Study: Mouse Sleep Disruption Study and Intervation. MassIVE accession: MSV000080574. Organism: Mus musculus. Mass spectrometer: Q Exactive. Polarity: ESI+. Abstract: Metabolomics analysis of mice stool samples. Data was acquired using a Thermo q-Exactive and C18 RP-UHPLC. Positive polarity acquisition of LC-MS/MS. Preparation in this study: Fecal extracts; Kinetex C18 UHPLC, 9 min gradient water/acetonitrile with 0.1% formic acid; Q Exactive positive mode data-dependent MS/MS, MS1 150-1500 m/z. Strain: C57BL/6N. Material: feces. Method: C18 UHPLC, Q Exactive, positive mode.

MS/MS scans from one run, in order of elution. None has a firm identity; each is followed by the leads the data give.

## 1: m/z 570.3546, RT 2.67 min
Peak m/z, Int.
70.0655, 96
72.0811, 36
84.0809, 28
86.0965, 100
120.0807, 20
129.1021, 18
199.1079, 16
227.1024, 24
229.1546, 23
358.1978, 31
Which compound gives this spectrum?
By mass alone: 86.0965 C5H12N+, 84.0809 C5H10N+, 72.0811 C4H10N+, 70.0655 C4H8N+. Commonly read as 86.0965 (leucine or isoleucine immonium), 84.0809 (lysine or pipecolate immonium), 70.0655 (proline immonium), though other structures fit. Formula: undetermined. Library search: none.

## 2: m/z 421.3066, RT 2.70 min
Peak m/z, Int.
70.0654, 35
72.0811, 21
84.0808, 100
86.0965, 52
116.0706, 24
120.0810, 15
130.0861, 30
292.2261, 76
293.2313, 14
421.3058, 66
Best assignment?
Tentative composition C24H41N2O4+. This scan alone may not settle the call. (p = 0.71).
Annotated peaks: 70.0654 = C4H8N+; 72.0811 = C4H10N+; 84.0808 = C5H10N+; 86.0965 = C5H12N+; 116.0706 = C5H10NO2+; 130.0861 = C6H12NO2+; 292.2261 = C18H30NO2+; 421.3058 = C24H41N2O4+ (precursor)

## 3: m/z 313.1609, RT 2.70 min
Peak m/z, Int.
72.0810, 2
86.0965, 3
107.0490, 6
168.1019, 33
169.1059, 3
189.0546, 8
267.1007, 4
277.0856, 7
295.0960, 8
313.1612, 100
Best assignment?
By mass alone: 86.0965 C5H12N+, 72.0810 C4H10N+. Formula: undetermined. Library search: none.

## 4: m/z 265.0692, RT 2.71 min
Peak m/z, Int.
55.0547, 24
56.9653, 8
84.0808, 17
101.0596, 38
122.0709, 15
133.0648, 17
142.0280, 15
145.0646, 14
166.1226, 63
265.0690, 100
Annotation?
Tentative composition C12H10N4NaO2+. Another ion of the same compound would help confirm this.

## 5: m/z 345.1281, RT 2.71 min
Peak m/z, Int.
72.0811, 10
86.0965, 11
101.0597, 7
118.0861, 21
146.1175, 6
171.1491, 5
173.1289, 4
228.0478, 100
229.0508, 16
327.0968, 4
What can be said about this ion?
Tentative composition C14H21N2O8+. This spectrum alone may not be enough to confirm it. Much of the strong signal is not assigned to this ion.

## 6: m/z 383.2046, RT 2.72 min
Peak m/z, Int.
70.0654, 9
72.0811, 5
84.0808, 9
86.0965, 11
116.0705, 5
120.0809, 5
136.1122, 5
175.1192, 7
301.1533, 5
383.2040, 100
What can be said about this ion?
By mass alone: 136.1122 C9H14N+, 116.0705 C5H10NO2+, 86.0965 C5H12N+, 84.0808 C5H10N+, 72.0811 C4H10N+, 70.0654 C4H8N+. Commonly read as 86.0965 (leucine or isoleucine immonium), 84.0808 (lysine or pipecolate immonium), 70.0654 (proline immonium), though other structures fit. Tentative formulas, best first: C14H32N4O6P+ (100% of fragment height). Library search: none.

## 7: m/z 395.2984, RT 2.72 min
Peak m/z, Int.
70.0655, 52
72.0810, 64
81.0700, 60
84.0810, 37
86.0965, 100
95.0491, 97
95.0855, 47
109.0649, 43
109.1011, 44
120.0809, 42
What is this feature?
By mass alone: 109.1011 C8H13+, 95.0855 C7H11+, 86.0965 C5H12N+, 84.0810 C5H10N+, 81.0700 C6H9+, 72.0810 C4H10N+, 70.0655 C4H8N+. Commonly read as 86.0965 (leucine or isoleucine immonium), 84.0810 (lysine or pipecolate immonium), 70.0655 (proline immonium), though other structures fit. Formula: undetermined. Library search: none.

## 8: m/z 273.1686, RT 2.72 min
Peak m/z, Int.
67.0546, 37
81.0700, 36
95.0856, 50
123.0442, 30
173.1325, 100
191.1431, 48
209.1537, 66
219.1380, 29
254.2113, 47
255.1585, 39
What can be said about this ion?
Mass differences fit H2O to 255.1585, 3 H2O to 219.1380, CH2O2 + H2O to 209.1537. By mass alone: 173.1325 C13H17+, 95.0856 C7H11+, 81.0700 C6H9+, 67.0546 C5H7+. Formula: undetermined. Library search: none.

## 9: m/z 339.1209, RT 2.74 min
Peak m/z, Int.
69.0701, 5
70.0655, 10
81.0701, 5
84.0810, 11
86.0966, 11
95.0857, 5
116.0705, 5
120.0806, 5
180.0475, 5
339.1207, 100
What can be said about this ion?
By mass alone: 116.0705 C5H10NO2+, 95.0857 C7H11+, 86.0966 C5H12N+, 84.0810 C5H10N+, 81.0701 C6H9+, 70.0655 C4H8N+, 69.0701 C5H9+. Commonly read as 86.0966 (leucine or isoleucine immonium), 84.0810 (lysine or pipecolate immonium), 70.0655 (proline immonium), though other structures fit. Tentative formulas, best first: C12H23N2O7S+ (96% of fragment height). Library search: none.

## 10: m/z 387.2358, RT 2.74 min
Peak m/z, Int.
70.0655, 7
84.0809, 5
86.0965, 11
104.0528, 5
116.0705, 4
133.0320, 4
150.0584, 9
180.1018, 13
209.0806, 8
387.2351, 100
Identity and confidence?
By mass alone: 116.0705 C5H10NO2+, 86.0965 C5H12N+, 84.0809 C5H10N+, 70.0655 C4H8N+. Commonly read as 86.0965 (leucine or isoleucine immonium), 84.0809 (lysine or pipecolate immonium), 70.0655 (proline immonium), though other structures fit. Formula: undetermined. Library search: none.

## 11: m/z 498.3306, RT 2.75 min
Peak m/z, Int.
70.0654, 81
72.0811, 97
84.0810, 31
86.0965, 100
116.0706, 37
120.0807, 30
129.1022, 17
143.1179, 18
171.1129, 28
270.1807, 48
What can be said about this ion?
Tentative composition C24H44N5O6+. Another ion of the same compound would help confirm this. (p = 0.64).
Annotated peaks: 70.0654 = C4H8N+; 72.0811 = C4H10N+; 84.0810 = C5H10N+; 86.0965 = C5H12N+; 116.0706 = C5H10NO2+; 143.1179 = C7H15N2O+; 171.1129 = C8H15N2O2+; 270.1807 = C13H24N3O3+

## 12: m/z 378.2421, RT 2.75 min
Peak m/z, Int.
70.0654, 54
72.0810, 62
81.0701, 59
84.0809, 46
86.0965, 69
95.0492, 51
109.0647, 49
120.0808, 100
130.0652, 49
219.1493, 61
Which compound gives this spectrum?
Tentative formulas, best first: C25H32NO2+ (90% of fragment height); C18H37NO5P+ (96% of fragment height). Assuming C25H32NO2+: fragments: 130.0652 C9H8N+, 109.0647 C7H9O+, 95.0492 C6H7O+, 86.0965 C5H12N+, 84.0809 C5H10N+, 81.0701 C6H9+, 72.0810 C4H10N+, 70.0654 C4H8N+. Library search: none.

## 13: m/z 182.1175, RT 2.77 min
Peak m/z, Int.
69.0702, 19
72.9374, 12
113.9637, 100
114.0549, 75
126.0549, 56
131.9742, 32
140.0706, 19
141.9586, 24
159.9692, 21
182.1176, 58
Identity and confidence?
C10H16NO2+; most likely C10H15NO2 as [M+H]+. No structure assigned.

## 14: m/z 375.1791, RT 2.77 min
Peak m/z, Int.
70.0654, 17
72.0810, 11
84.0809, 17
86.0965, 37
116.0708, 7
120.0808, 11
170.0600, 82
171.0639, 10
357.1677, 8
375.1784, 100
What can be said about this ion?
By mass alone: 116.0708 C5H10NO2+, 86.0965 C5H12N+, 84.0809 C5H10N+, 72.0810 C4H10N+, 70.0654 C4H8N+. Commonly read as 86.0965 (leucine or isoleucine immonium), 84.0809 (lysine or pipecolate immonium), 70.0654 (proline immonium), though other structures fit. Formula: undetermined. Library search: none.

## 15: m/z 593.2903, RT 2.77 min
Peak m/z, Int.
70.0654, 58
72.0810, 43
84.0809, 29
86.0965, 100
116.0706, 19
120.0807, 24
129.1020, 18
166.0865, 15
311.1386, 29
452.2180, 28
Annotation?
By mass alone: 116.0706 C5H10NO2+, 86.0965 C5H12N+, 84.0809 C5H10N+, 72.0810 C4H10N+, 70.0654 C4H8N+. Commonly read as 86.0965 (leucine or isoleucine immonium), 84.0809 (lysine or pipecolate immonium), 70.0654 (proline immonium), though other structures fit. Formula: undetermined. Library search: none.

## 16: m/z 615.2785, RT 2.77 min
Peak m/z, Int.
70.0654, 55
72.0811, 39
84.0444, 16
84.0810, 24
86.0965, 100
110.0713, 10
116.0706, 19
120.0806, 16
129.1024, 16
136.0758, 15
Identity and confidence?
By mass alone: 116.0706 C5H10NO2+, 86.0965 C5H12N+, 84.0810 C5H10N+, 84.0444 C4H6NO+, 72.0811 C4H10N+, 70.0654 C4H8N+. Commonly read as 86.0965 (leucine or isoleucine immonium), 84.0810 (lysine or pipecolate immonium), 84.0444 (glutamate or glutamine fragment), though other structures fit. Formula: undetermined. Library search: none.

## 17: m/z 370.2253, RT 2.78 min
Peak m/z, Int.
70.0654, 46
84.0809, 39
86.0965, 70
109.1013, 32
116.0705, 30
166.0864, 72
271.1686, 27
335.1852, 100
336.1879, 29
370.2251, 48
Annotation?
By mass alone: 116.0705 C5H10NO2+, 109.1013 C8H13+, 86.0965 C5H12N+, 84.0809 C5H10N+, 70.0654 C4H8N+. Commonly read as 86.0965 (leucine or isoleucine immonium), 84.0809 (lysine or pipecolate immonium), 70.0654 (proline immonium), though other structures fit. Formula: undetermined. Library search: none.

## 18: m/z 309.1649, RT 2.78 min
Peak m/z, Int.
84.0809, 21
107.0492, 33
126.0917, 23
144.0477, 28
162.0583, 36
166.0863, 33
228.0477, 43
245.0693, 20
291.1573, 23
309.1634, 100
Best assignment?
By mass alone: 84.0809 C5H10N+. Commonly read as 84.0809 (lysine or pipecolate immonium), though other structures fit. Formula: undetermined. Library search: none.

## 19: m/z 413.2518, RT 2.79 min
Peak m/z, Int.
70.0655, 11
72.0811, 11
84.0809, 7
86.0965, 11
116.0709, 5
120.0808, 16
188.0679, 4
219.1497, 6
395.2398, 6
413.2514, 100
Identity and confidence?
Tentative composition C23H33N4O3+. Another ion of the same compound would help confirm this. (p = 0.54).
Annotated peaks: 70.0655 = C4H8N+; 72.0811 = C4H10N+; 84.0809 = C5H10N+; 86.0965 = C5H12N+; 116.0709 = C5H10NO2+; 188.0679 = C9H8N4O+•; 219.1497 = C13H19N2O+; 413.2514 = C23H33N4O3+ (precursor)

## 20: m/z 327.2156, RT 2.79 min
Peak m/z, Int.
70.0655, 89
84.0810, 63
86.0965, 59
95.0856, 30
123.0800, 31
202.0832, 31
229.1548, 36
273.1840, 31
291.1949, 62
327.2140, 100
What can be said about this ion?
Mass differences fit 2 H2O to 291.1949, 3 H2O to 273.1840. By mass alone: 95.0856 C7H11+, 86.0965 C5H12N+, 84.0810 C5H10N+, 70.0655 C4H8N+. Commonly read as 86.0965 (leucine or isoleucine immonium), 84.0810 (lysine or pipecolate immonium), 70.0655 (proline immonium), though other structures fit. Formula: undetermined. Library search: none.

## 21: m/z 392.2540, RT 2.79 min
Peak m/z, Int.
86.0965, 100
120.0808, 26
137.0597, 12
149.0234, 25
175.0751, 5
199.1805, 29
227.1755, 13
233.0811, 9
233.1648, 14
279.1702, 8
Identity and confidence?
Tentatively Leu-Ile-Phe, CCC(C)C(NC(=O)C(N)CC(C)C)C(=O)NC(Cc1ccccc1)C(=O)O or a related isomer (C21H33N3O4, [M+H]+). Class: Polypeptides. (p = 0.52).
Annotated peaks: 86.0965 = C5H12N+; 137.0597 = C8H9O2+; 149.0234 = C8H5O3+; 175.0751 = C11H11O2+; 199.1805 = C11H23N2O+; 227.1755 = C12H23N2O2+; 233.0811 = C13H13O4+; 233.1648 = C14H21N2O+; 279.1702 = C15H23N2O3+

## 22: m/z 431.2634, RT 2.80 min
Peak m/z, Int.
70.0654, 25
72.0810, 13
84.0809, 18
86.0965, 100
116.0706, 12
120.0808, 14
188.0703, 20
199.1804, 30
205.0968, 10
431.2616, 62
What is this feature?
C23H35N4O4+; most likely C23H34N4O4 as [M+H]+. No structure assigned. Class: Polypeptides. (p = 0.96).
Annotated peaks: 70.0654 = C4H8N+; 72.0810 = C4H10N+; 84.0809 = C5H10N+; 86.0965 = C5H12N+; 116.0706 = C5H10NO2+; 188.0703 = C11H10NO2+; 199.1804 = C11H23N2O+; 205.0968 = C11H13N2O2+; 431.2616 = C23H35N4O4+ (precursor)
Structure candidates for C23H34N4O4 [M+H]+, most likely first: 0.17 CC(C)CC(N)C(=O)NC(CC(C)C)C(=O)NC(Cc1c[nH]c2ccccc12)C(=O)O; 0.12 CCC(C)C(N)C(=O)NC(CC(C)C)C(=O)NC(Cc1c[nH]c2ccccc12)C(=O)O; 0.10 CCC(C)C(NC(=O)C(N)CC(C)C)C(=O)NC(Cc1c[nH]c2ccccc12)C(=O)O; 0.08 CCC(C)C(N)C(=O)NC(C(=O)NC(Cc1c[nH]c2ccccc12)C(=O)O)C(C)CC; 0.53 none of these

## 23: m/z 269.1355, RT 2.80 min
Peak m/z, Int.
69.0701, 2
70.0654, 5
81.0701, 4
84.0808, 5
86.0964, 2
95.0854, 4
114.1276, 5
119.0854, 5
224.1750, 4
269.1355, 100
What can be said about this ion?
By mass alone: 119.0854 C9H11+, 114.1276 C7H16N+, 95.0854 C7H11+, 86.0964 C5H12N+, 84.0808 C5H10N+, 81.0701 C6H9+, 70.0654 C4H8N+, 69.0701 C5H9+. Commonly read as 86.0964 (leucine or isoleucine immonium), 84.0808 (lysine or pipecolate immonium), 70.0654 (proline immonium), though other structures fit. Formula: undetermined. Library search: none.

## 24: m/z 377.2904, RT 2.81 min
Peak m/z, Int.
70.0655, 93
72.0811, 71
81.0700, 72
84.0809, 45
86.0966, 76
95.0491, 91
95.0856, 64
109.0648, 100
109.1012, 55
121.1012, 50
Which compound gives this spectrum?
By mass alone: 121.1012 C9H13+, 109.1012 C8H13+, 95.0856 C7H11+, 86.0966 C5H12N+, 84.0809 C5H10N+, 81.0700 C6H9+, 72.0811 C4H10N+, 70.0655 C4H8N+. Commonly read as 86.0966 (leucine or isoleucine immonium), 84.0809 (lysine or pipecolate immonium), 70.0655 (proline immonium), though other structures fit. Tentative formulas, best first: C21H37N4O2+ (100% of fragment height). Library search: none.

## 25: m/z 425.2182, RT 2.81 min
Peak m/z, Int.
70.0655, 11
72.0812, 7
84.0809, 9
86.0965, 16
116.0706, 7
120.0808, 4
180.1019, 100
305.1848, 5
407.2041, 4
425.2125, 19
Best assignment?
Tentative formulas, best first: C23H29N4O4+ (96% of fragment height). If right, neutral C23H28N4O4, [M+H]+. Assuming C23H29N4O4+: main product ions: 305.1848 C17H25N2O3+, 180.1019 C10H14NO2+, 116.0706 C5H10NO2+, 86.0965 C5H12N+, 84.0809 C5H10N+, 72.0812 C4H10N+, 70.0655 C4H8N+. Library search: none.

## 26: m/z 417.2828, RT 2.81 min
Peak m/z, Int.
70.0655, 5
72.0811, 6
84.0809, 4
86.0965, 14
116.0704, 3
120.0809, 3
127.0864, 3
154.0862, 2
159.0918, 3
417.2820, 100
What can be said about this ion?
By mass alone: 116.0704 C5H10NO2+, 86.0965 C5H12N+, 84.0809 C5H10N+, 72.0811 C4H10N+, 70.0655 C4H8N+. Commonly read as 86.0965 (leucine or isoleucine immonium), 84.0809 (lysine or pipecolate immonium), 70.0655 (proline immonium), though other structures fit. Formula: undetermined. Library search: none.

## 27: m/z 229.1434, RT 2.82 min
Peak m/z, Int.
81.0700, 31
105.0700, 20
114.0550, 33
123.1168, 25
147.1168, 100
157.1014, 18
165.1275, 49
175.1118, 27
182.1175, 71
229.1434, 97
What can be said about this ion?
Tentatively the lipid FA 12:2;O2 (C12H20O4, [M+H]+). (p = 0.68).
Annotated peaks: 81.0700 = C6H9+; 105.0700 = C8H9+; 123.1168 = C9H15+; 147.1168 = C11H15+ (CH6O4 lost); 157.1014 = C12H13+ (H8O4 lost); 165.1275 = C11H17O+ (CH2O2 + H2O lost); 175.1118 = C12H15O+ (3 H2O lost); 229.1434 = C12H21O4+ (precursor)

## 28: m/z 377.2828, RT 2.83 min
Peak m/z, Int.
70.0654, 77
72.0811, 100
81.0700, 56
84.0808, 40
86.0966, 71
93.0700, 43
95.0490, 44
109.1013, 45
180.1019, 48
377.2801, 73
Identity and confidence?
Tentative composition C22H37N2O3+. (p = 0.72).
Annotated peaks: 70.0654 = C4H8N+; 72.0811 = C4H10N+; 81.0700 = C6H9+; 84.0808 = C5H10N+; 86.0966 = C5H12N+; 93.0700 = C7H9+; 95.0490 = C6H7O+; 109.1013 = C8H13+; 180.1019 = C10H14NO2+; 377.2801 = C22H37N2O3+ (precursor)

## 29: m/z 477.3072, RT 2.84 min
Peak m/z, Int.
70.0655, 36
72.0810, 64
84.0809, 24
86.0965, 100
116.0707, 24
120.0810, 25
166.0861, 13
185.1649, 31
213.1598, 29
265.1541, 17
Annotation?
C25H41N4O5+; most likely C25H40N4O5 as [M+H]+. No structure assigned. Class: Polypeptides. (p = 0.90).
Annotated peaks: 70.0655 = C4H8N+; 72.0810 = C4H10N+; 84.0809 = C5H10N+; 86.0965 = C5H12N+; 116.0707 = C5H10NO2+; 166.0861 = C9H12NO2+; 185.1649 = C10H21N2O+; 213.1598 = C11H21N2O2+; 265.1541 = C14H21N2O3+

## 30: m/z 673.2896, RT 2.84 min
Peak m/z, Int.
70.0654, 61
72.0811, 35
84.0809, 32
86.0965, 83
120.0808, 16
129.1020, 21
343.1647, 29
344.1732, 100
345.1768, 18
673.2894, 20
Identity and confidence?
By mass alone: 86.0965 C5H12N+, 84.0809 C5H10N+, 72.0811 C4H10N+, 70.0654 C4H8N+. Commonly read as 86.0965 (leucine or isoleucine immonium), 84.0809 (lysine or pipecolate immonium), 70.0654 (proline immonium), though other structures fit. Formula: undetermined. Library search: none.

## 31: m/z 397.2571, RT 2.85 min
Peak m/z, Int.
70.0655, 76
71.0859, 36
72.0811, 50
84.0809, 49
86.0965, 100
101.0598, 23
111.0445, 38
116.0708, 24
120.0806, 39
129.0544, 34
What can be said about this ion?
By mass alone: 116.0708 C5H10NO2+, 86.0965 C5H12N+, 84.0809 C5H10N+, 72.0811 C4H10N+, 71.0859 C5H11+, 70.0655 C4H8N+. Commonly read as 86.0965 (leucine or isoleucine immonium), 84.0809 (lysine or pipecolate immonium), 70.0655 (proline immonium), though other structures fit. Formula: undetermined. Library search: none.

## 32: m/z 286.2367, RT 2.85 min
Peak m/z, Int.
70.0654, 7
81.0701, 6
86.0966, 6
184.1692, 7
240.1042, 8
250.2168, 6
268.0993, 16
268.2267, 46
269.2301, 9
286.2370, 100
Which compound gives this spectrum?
C16H32NO3+; most likely C16H31NO3 as [M+H]+. No structure assigned. (p = 0.82).
Annotated peaks: 70.0654 = C4H8N+; 81.0701 = C6H9+; 86.0966 = C5H12N+; 184.1692 = C11H22NO+; 250.2168 = C16H28NO+ (2 H2O lost); 268.2267 = C16H30NO2+ (H2O lost); 286.2370 = C16H32NO3+ (precursor)
Structure candidates for C16H31NO3 [M+H]+, most likely first: 0.13 CC1NC(CCCCCCCCCC(=O)O)CCC1O (in silico); 0.87 none of these

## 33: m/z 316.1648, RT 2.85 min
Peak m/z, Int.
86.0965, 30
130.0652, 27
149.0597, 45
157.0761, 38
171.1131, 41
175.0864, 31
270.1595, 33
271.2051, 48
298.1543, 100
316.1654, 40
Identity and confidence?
Likely CC(C)CC1NC(=O)C2CC3(O)c4ccccc4NC3N2C1=O or a close isomer (C17H21N3O3, [M+H]+). Class: Indoles and derivatives. (p = 0.76).
Annotated peaks: 86.0965 = C5H12N+; 130.0652 = C9H8N+; 149.0597 = C9H9O2+; 157.0761 = C10H9N2+; 171.1131 = C8H15N2O2+; 175.0864 = C10H11N2O+; 270.1595 = C16H20N3O+ (CH2O2 lost); 298.1543 = C17H20N3O2+ (H2O lost); 316.1654 = C17H22N3O3+ (precursor)
Structure candidates for C17H21N3O3 [M+H]+, most likely first: 0.36 CC(C)CC1NC(=O)C2CC3(O)c4ccccc4NC3N2C1=O; 0.04 CCC(C)C1NC(=O)C2CC3(O)c4ccccc4NC3N2C1=O (in silico); 0.60 none of these

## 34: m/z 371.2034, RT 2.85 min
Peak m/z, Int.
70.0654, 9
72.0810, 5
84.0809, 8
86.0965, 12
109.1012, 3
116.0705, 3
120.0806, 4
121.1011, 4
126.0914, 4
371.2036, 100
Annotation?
By mass alone: 121.1011 C9H13+, 116.0705 C5H10NO2+, 109.1012 C8H13+, 86.0965 C5H12N+, 84.0809 C5H10N+, 72.0810 C4H10N+, 70.0654 C4H8N+. Commonly read as 86.0965 (leucine or isoleucine immonium), 84.0809 (lysine or pipecolate immonium), 70.0654 (proline immonium), though other structures fit. Tentative formulas, best first: C14H31N2O9+ (97% of fragment height). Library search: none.
